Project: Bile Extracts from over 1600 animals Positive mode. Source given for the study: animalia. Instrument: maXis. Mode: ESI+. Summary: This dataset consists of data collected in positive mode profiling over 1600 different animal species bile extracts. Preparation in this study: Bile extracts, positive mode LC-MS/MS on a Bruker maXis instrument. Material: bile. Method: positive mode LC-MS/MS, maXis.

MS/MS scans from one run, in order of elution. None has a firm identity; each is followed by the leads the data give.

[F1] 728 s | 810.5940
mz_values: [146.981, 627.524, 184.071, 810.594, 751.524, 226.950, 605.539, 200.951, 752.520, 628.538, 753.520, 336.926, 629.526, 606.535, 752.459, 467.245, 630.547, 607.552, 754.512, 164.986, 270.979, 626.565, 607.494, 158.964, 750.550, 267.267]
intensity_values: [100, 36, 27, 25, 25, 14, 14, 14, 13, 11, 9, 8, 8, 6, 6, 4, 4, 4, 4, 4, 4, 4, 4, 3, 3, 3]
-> Best ion formula, uncertain: C46H85NO8P+.

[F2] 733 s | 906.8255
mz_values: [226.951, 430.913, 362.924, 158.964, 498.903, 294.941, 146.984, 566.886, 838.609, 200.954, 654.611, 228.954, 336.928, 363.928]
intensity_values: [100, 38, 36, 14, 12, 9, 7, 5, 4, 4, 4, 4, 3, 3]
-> Probably not a sample metabolite as such: salt cluster ion, C13H13O26Na14+. Estimated probability 0.90.

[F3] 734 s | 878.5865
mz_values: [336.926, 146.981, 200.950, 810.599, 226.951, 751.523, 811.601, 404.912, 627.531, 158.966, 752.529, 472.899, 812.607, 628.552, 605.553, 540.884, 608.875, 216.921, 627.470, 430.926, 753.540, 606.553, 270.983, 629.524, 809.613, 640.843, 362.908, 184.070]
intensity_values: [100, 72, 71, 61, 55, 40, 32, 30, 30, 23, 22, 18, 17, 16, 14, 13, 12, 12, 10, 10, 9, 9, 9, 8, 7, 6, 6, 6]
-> Best ion formula, uncertain: C47H86NNaO10P+. This ion alone may not settle the call.

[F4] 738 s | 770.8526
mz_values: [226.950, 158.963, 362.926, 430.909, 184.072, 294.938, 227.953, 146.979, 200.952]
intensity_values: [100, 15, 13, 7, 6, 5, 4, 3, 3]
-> Probably not a sample metabolite as such: salt cluster ion, C11H7O18F6Na10+. This scan alone may not settle the call. Estimated probability 0.88.

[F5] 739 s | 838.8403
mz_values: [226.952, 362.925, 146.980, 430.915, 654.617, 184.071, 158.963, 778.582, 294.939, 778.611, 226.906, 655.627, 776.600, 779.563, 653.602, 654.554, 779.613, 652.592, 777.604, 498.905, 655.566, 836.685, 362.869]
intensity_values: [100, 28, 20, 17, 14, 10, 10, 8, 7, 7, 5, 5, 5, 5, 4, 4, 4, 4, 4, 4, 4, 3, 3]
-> Probably not a sample metabolite as such: salt cluster ion, C12H8O20F6Na11+. Estimated probability 0.89.

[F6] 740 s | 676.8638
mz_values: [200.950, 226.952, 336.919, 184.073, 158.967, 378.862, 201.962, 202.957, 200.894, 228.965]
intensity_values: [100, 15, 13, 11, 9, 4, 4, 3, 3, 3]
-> Reads as inorganic or metal-containing ion. Estimated probability 0.80.
